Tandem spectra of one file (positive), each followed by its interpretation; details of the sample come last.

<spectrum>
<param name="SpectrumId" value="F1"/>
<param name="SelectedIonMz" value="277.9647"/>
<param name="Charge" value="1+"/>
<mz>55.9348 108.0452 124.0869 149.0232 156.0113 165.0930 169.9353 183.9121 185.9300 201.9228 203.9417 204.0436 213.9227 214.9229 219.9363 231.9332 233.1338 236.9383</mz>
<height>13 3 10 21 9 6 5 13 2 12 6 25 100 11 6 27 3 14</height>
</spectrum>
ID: Likely inorganic or metal-containing ion. (p = 0.80). tR 3.0 min.

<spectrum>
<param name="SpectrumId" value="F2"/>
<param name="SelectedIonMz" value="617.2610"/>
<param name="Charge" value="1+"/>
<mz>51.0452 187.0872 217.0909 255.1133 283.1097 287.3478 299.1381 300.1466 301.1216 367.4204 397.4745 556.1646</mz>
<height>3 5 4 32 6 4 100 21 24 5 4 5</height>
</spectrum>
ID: Ion C33H37N4O8+, likely [M+H]+ of C33H36N4O8; structure open. (p = 0.73). tR 3.0 min.
Fragment ions: 301.1216 C21H17O2+; 300.1466 C17H20N2O3+•; 299.1381 C17H19N2O3+; 255.1133 C15H15N2O2+; 187.0872 C11H11N2O+
Possible structures for C33H36N4O8 [M+H]+ (probability): C=CC1=C(C)C(=Cc2[nH]c(Cc3[nH]c(C=C4NC(=O)C(C)C4=CC(=O)O)c(C)c3CCC(=O)O)c(CCC(=O)O)c2C)NC1=O (in silico): 0.08; C=CC1=C(C)C(=O)NC1=Cc1[nH]c(Cc2[nH]c(C=C3NC(=O)C(CC(=O)O)=C3C)c(C)c2CCC(=O)O)c(CCC(=O)O)c1C (in silico): 0.03; CC(=O)c1c(O)[nH]c(C=C2N=C(CC3=NC(=Cc4[nH]c(O)c(C(C)=O)c4C)C(C)=C3CCC(=O)O)C(CCC(=O)O)=C2C)c1C: 0.03; not listed: 0.86

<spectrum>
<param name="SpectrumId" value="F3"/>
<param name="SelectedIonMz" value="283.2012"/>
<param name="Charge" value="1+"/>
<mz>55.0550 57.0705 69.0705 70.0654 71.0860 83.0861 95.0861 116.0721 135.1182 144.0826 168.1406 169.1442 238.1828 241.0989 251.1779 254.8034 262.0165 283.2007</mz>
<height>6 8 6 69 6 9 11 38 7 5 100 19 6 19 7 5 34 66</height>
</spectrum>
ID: Ion formula probably C15H27N2O3+. This scan alone may not settle the call. tR 3.0 min.

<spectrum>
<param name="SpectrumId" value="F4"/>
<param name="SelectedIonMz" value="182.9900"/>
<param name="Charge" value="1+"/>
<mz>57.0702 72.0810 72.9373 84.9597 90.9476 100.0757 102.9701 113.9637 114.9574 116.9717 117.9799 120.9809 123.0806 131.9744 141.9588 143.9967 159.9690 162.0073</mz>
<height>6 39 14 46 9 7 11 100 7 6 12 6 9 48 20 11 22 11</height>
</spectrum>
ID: Likely inorganic or metal-containing ion. (p = 0.80). tR 3.0 min.

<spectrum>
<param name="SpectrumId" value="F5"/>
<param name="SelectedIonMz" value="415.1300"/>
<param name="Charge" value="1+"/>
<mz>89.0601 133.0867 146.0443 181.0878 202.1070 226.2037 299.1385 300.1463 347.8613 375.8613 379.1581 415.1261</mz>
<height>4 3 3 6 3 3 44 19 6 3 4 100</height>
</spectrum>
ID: Low-mass fragments fit 133.0867 C6H13O3+, 89.0601 C4H9O2+. Formula: undetermined. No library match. tR 3.1 min.

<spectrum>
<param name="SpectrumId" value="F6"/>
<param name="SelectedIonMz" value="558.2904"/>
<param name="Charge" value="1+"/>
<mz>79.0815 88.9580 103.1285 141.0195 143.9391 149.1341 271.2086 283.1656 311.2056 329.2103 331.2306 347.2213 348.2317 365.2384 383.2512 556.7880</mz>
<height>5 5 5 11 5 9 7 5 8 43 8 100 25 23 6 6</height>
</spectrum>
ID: Ion formula probably C27H44NO11+. (p = 0.86). tR 3.1 min.
Fragment ions: 348.2317 C24H30NO+; 347.2213 C21H31O4+; 329.2103 C21H29O3+; 311.2056 C14H31O7+

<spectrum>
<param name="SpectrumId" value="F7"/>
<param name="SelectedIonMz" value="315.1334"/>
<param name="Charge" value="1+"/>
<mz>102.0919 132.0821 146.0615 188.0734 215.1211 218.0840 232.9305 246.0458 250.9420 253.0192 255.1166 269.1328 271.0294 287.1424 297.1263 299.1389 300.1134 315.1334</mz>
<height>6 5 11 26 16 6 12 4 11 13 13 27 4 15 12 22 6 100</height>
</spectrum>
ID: Composition C17H19N2O4+; not identified further. This scan alone may not settle the call. tR 3.1 min.

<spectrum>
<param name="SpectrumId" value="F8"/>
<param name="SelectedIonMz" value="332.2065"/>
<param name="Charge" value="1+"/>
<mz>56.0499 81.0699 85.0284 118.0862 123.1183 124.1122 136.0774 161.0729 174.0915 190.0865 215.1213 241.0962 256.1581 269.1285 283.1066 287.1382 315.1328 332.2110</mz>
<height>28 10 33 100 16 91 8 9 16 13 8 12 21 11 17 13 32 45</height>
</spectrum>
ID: Ion C16H30NO6+, likely [M+H]+ of C16H29NO6; structure open. This scan alone may not settle the call. (p = 0.78). tR 3.1 min.
Fragment ions: 174.0915 C11H12NO+; 124.1122 C8H14N+; 118.0862 C5H12NO2+; 85.0284 C4H5O2+; 81.0699 C6H9+; 56.0499 C3H6N+

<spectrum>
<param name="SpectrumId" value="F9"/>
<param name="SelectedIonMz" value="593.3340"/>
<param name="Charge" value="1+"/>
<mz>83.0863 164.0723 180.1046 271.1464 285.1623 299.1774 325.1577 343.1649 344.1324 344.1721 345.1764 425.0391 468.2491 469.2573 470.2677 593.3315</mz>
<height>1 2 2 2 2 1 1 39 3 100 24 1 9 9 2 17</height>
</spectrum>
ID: Ion C33H45N4O6+, likely [M+H]+ of C33H44N4O6; structure open. (p = 0.74). tR 3.1 min.
Fragment ions: 593.3315 precursor; 469.2573 C28H37O6+; 468.2491 C26H34N3O5+; 344.1721 C19H24N2O4+•; 343.1649 C19H23N2O4+
Possible structures for C33H44N4O6 [M+H]+ (probability): CCC1=C(C)C(Cc2[nH]c(C=C3N=C(CC4NC(=O)C(C)C4CC)C(C)=C3CCC(=O)O)c(CCC(=O)O)c2C)NC1=O (in silico): 0.16; not listed: 0.84

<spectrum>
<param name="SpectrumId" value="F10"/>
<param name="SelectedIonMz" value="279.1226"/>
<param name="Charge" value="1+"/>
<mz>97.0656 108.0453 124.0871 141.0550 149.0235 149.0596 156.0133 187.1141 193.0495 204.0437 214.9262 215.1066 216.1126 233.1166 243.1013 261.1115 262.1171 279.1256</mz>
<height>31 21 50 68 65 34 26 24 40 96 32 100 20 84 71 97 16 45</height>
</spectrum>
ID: Ion C15H19O5+, likely [M+H]+ of C15H18O5; structure open. (p = 0.84). tR 3.1 min.
Fragment ions: 279.1256 precursor; 261.1115 C15H17O4+; 243.1013 C15H15O3+; 233.1166 C14H17O3+; 215.1066 C14H15O2+; 193.0495 C10H9O4+; 149.0596 C9H9O2+; 149.0235 C8H5O3+; 141.0550 C7H9O3+; 97.0656 C6H9O+

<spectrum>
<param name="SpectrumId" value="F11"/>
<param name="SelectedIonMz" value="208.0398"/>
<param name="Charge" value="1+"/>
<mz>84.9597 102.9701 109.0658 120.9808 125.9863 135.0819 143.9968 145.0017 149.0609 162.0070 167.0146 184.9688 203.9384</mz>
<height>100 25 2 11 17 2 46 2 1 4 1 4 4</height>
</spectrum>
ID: Probably not a sample metabolite as such: calcium adduct ion, CaC7H10N3O2+. (p = 0.80). tR 3.1 min.

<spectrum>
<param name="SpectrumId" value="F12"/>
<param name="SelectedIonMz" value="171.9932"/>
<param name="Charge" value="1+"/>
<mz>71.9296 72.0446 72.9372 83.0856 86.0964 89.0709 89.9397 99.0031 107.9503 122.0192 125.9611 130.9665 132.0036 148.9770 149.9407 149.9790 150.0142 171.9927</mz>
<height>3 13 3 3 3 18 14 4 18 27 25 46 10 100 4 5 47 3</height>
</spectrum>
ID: Likely inorganic or metal-containing ion. (p = 0.80). tR 3.2 min.

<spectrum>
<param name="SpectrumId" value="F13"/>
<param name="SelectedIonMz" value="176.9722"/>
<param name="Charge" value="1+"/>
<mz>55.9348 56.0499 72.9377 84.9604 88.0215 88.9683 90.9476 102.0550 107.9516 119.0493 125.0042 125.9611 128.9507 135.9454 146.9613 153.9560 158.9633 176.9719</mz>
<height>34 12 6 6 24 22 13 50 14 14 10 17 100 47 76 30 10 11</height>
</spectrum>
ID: Likely inorganic or metal-containing ion. (p = 0.80). tR 3.2 min.

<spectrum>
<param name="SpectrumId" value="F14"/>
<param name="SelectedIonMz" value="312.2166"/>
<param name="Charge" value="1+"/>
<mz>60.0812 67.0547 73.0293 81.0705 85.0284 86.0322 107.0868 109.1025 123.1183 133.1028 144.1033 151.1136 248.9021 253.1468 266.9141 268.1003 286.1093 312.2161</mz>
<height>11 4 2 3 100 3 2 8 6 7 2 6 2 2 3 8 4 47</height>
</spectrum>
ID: Ion formula probably C17H30NO4+. This scan alone may not settle the call. (p = 0.82). tR 3.2 min.
Fragment ions: 312.2161 precursor; 85.0284 C4H5O2+; 60.0812 C3H10N+

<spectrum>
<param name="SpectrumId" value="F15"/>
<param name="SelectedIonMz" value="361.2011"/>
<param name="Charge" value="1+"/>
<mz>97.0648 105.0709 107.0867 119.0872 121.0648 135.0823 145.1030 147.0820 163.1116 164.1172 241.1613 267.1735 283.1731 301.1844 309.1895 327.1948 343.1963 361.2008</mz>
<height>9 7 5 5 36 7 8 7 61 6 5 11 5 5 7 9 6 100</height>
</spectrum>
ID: Tentatively Cortisone, CC12CCC(=O)C=C1CCC1C2C(=O)CC2(C)C1CCC2(O)C(=O)CO (C21H28O5, [M+H]+). (p = 0.55). tR 3.2 min.
Fragment ions: 361.2008 precursor; 267.1735 C19H23O+; 163.1116 C11H15O+; 121.0648 C8H9O+; 105.0709 C8H9+; 97.0648 C6H9O+
Possible structures for C21H28O5 [M+H]+ (probability): Cortisone, CC12CCC(=O)C=C1CCC1C2C(=O)CC2(C)C1CCC2(O)C(=O)CO: 0.55; aldosterone hemiacetal, CC12CCC(=O)C=C1CCC1C2C2CC3(C(O)O2)C(C(=O)CO)CCC13: 0.07; Cinerin ii, CC=CCC1=C(C)C(OC(=O)C2C(C=C(C)C(=O)OC)C2(C)C)CC1=O: 0.04; CC12CCC(=O)C=C1CCC1C2C(=O)CC2(CO)C(C(=O)CO)CCC12 (in silico): 0.03; not listed: 0.31

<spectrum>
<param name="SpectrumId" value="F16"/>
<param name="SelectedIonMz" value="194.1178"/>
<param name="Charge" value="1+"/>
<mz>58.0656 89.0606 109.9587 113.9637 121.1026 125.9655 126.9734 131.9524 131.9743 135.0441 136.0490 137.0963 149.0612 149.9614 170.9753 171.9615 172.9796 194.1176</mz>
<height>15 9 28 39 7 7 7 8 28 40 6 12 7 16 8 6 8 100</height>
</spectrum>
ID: Ion formula probably C11H16NO2+. tR 3.2 min.

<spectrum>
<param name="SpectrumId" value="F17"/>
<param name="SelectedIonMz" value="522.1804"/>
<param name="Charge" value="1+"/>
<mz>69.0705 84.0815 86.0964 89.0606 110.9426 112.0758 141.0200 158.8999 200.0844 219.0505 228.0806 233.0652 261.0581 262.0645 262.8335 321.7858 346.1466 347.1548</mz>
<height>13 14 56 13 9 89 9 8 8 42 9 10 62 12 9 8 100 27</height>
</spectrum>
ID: Neutral losses: C6H8O6 to 346.1466. Low-mass fragments fit 89.0606 C4H9O2+, 86.0964 C5H12N+, 84.0815 C5H10N+, 69.0705 C5H9+. Tentative formulas, best first: C21H32NO14+ (81% of fragment height). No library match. tR 3.3 min.

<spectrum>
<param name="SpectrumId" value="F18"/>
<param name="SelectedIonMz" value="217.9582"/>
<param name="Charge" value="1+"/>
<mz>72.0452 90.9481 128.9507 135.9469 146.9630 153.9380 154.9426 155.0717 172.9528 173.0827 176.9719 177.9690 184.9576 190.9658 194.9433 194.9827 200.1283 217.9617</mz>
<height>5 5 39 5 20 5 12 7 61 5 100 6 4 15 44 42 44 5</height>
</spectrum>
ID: Likely inorganic or metal-containing ion. (p = 0.80). tR 3.3 min.

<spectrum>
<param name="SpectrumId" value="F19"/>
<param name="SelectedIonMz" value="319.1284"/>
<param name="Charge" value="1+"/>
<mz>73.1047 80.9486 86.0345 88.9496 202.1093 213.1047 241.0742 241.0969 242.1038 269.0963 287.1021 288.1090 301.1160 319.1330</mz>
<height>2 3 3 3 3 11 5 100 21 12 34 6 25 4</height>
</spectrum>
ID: Ion C16H19N2O5+, likely [M+H]+ of C16H18N2O5; structure open. (p = 0.87). tR 3.3 min.
Fragment ions: 301.1160 C16H17N2O4+; 287.1021 C15H15N2O4+; 242.1038 C11H16NO5+; 241.0969 C14H13N2O2+

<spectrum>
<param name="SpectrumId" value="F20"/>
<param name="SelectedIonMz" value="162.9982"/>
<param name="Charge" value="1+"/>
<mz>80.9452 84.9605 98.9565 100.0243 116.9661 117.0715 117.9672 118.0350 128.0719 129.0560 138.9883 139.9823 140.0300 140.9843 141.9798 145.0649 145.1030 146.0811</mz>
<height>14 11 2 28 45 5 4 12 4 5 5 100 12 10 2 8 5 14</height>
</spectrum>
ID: Likely inorganic or metal-containing ion. This scan alone may not settle the call. (p = 0.78). tR 3.3 min.

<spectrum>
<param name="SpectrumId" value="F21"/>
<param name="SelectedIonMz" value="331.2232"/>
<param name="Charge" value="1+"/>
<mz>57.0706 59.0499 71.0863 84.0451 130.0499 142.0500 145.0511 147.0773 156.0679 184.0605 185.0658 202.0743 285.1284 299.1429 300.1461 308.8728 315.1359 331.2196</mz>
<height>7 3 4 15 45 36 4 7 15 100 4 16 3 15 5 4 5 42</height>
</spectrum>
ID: Ion formula probably C16H31N2O5+. tR 3.3 min.

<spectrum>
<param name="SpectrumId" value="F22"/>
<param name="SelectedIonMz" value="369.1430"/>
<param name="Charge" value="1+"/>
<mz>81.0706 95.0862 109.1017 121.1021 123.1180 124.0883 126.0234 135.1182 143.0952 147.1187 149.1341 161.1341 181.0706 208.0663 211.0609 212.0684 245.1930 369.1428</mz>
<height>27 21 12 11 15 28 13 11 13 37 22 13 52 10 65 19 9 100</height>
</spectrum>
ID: Ion formula probably C18H22N2NaO5+. Another ion of the same compound would help confirm this. (p = 0.73). tR 3.3 min.
Fragment ions: 369.1428 precursor; 212.0684 C11H11NNaO2+; 211.0609 C10H11O5+; 121.1021 C9H13+; 109.1017 C8H13+; 95.0862 C7H11+; 81.0706 C6H9+

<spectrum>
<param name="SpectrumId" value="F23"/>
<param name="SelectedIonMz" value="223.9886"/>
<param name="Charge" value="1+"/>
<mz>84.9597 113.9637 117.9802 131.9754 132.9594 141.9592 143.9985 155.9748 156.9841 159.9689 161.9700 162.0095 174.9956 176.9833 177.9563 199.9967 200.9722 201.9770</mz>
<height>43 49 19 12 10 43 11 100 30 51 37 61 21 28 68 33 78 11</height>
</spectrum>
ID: Likely inorganic or metal-containing ion. This scan alone may not settle the call. (p = 0.78). tR 3.3 min.

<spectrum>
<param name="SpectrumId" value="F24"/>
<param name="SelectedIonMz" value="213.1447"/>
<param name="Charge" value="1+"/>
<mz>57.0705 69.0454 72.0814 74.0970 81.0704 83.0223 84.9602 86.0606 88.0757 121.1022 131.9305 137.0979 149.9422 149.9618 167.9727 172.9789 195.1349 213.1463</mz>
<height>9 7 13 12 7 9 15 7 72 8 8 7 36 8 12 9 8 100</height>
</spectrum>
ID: Neutral losses: H2O to 195.1349. Low-mass fragments fit 121.1022 C9H13+, 74.0970 C4H12N+. Formula: undetermined. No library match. tR 3.4 min.

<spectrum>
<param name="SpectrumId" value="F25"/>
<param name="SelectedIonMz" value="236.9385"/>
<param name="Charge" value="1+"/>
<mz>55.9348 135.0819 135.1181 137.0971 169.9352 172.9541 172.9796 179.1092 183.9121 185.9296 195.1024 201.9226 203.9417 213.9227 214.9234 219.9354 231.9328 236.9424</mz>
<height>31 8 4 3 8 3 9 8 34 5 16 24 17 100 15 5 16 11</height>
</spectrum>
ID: Likely inorganic or metal-containing ion. (p = 0.80). tR 3.4 min.

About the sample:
Species: Homo sapiens
MS platform: Q Exactive
Preparation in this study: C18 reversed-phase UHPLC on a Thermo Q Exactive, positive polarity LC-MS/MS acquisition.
Method: C18 RP-UHPLC, positive mode, Q Exactive
Material: blood plasma
Project: ONR HumanStudy
MassIVE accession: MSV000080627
